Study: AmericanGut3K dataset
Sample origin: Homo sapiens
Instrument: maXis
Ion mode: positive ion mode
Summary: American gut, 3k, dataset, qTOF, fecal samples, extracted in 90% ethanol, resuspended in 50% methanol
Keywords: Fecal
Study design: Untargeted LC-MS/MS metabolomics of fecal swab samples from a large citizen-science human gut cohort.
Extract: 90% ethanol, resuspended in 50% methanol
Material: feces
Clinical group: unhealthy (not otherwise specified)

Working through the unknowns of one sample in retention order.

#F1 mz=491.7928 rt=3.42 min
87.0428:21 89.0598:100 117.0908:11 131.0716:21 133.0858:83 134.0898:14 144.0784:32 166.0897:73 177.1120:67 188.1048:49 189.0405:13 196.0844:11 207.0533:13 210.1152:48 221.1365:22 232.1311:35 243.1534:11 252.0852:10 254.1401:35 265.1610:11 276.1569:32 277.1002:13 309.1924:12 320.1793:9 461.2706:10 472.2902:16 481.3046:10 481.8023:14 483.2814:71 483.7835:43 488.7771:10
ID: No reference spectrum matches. No confident formula. By mass alone: 133.0858 C6H13O3+, 117.0908 C6H13O2+, 89.0598 C4H9O2+.

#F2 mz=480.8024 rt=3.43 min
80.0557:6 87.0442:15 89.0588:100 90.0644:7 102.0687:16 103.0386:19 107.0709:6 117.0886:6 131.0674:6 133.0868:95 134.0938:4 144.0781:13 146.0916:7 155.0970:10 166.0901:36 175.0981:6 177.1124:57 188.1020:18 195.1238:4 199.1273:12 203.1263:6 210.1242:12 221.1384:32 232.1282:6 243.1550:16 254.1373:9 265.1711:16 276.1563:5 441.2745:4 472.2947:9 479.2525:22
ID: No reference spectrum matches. No confident formula. By mass alone: 103.0386 C4H7O3+, 87.0442 C4H7O2+.

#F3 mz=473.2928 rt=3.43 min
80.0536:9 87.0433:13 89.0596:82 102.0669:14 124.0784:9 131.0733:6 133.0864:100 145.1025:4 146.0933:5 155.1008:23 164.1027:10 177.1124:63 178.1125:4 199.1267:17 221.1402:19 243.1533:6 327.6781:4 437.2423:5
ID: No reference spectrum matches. No confident formula. By mass alone: 133.0864 C6H13O3+, 89.0596 C4H9O2+.

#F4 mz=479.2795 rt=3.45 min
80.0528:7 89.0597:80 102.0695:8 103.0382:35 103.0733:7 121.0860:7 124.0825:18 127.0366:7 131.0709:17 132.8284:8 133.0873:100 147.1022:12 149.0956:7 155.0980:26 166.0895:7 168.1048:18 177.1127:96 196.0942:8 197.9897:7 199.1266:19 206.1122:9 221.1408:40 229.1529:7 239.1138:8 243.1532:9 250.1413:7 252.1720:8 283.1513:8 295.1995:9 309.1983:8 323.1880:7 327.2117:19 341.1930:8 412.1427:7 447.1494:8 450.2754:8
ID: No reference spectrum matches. No confident formula. By mass alone: 149.0956 C10H13O+, 121.0860 C5H13O3+, 89.0597 C4H9O2+.

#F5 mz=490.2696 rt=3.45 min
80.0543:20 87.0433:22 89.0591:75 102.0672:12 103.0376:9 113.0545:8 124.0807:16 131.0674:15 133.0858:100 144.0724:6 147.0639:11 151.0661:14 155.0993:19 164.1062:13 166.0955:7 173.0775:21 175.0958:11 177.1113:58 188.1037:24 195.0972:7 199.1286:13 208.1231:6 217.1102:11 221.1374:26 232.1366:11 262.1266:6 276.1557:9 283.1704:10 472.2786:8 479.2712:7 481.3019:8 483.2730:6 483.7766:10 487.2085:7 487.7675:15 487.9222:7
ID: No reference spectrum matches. No confident formula. By mass alone: 133.0858 C6H13O3+, 89.0591 C4H9O2+.

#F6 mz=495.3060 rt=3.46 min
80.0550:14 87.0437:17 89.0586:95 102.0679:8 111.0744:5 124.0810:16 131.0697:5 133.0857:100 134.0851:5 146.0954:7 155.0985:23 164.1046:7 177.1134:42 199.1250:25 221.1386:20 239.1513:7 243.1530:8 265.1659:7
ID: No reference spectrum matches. No confident formula. By mass alone: 133.0857 C6H13O3+, 87.0437 C4H7O2+.

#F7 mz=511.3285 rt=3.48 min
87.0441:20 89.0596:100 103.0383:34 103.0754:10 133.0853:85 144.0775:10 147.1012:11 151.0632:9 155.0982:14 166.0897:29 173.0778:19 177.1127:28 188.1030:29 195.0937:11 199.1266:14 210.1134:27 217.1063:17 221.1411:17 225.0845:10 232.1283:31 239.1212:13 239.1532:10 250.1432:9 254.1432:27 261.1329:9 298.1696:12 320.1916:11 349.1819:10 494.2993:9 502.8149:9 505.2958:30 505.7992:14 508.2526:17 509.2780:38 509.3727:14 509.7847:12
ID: Tentative composition C28H47O8+. A better scan would help confirm this.

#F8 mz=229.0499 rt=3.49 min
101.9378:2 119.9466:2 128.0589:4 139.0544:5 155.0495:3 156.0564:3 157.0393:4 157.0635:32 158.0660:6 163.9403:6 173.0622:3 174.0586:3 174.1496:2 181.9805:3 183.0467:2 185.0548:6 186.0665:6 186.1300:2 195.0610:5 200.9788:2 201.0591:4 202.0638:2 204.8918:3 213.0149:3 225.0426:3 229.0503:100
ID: C13H9O4+; most likely C13H8O4 as [M+H]+. No structure assigned.

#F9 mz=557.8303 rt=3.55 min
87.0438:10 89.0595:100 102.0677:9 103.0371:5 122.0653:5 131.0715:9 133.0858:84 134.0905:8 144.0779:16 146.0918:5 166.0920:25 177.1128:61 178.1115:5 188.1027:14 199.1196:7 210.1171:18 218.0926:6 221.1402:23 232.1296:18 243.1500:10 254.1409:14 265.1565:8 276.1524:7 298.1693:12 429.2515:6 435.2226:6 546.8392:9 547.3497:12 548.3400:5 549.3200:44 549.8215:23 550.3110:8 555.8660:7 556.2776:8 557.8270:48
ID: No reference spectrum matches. No confident formula. By mass alone: 133.0858 C6H13O3+, 89.0595 C4H9O2+, 87.0438 C4H7O2+.

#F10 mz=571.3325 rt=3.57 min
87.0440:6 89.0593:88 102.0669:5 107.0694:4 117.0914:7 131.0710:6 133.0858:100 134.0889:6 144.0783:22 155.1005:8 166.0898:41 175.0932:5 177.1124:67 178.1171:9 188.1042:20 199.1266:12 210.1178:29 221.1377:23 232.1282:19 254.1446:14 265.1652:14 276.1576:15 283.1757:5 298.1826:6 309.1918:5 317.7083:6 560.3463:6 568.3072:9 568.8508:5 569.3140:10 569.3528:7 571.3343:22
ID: Tentative composition C26H51O13+. Another ion of the same compound would help confirm this. Estimated probability 0.70.
Peak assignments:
- m/z 87.0440 C4H7O2+
- m/z 89.0593 C4H9O2+
- m/z 107.0694 C4H11O3+
- m/z 117.0914 C6H13O2+
- m/z 131.0710 C6H11O3+
- m/z 133.0858 C6H13O3+
- m/z 177.1124 C8H17O4+
- m/z 221.1377 C10H21O5+
- m/z 265.1652 C12H25O6+
- m/z 283.1757 C12H27O7+
- m/z 571.3343 C26H51O13+ (precursor)

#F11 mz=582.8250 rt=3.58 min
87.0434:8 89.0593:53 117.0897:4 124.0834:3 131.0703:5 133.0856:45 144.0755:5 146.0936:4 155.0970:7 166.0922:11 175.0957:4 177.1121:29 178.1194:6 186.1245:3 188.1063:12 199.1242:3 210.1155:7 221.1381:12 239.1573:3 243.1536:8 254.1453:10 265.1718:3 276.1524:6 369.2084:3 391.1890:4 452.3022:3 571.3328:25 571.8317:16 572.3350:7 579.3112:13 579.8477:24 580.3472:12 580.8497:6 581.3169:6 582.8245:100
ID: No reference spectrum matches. No confident formula. By mass alone: 133.0856 C6H13O3+, 131.0703 C6H11O3+, 89.0593 C4H9O2+.

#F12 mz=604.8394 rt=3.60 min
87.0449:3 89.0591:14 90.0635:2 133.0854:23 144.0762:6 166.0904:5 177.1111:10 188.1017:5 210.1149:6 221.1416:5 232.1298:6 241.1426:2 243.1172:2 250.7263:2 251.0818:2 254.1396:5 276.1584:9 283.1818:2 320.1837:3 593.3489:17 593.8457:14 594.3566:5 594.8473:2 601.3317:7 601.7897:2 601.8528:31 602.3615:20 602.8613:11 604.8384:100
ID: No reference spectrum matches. No confident formula. By mass alone: 144.0762 C5H10N3O2+, 133.0854 C6H13O3+, 89.0591 C4H9O2+.

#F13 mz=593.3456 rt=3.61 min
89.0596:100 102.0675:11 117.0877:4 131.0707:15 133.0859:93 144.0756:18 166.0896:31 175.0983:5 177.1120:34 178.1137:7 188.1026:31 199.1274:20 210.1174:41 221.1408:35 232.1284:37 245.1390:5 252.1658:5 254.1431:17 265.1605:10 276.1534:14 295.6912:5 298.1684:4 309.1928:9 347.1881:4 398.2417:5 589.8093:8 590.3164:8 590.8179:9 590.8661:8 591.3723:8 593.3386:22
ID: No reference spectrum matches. No confident formula. By mass alone: 133.0859 C6H13O3+, 131.0707 C6H11O3+, 89.0596 C4H9O2+.

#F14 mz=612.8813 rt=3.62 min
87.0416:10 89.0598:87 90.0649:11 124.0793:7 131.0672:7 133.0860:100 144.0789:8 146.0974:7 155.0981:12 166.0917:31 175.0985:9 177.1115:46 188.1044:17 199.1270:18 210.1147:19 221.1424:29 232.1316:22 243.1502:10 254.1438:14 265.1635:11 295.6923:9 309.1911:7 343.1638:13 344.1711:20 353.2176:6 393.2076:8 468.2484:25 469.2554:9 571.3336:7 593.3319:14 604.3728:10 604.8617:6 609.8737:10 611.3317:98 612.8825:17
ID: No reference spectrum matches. No confident formula. By mass alone: 133.0860 C6H13O3+, 89.0598 C4H9O2+.

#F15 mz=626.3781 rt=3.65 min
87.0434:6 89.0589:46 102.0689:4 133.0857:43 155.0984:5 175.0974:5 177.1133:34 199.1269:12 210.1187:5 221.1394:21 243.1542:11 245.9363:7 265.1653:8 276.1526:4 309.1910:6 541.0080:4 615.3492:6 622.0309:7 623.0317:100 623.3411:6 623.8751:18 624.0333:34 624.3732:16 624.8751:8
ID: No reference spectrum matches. No confident formula. By mass alone: 133.0857 C6H13O3+, 87.0434 C4H7O2+.
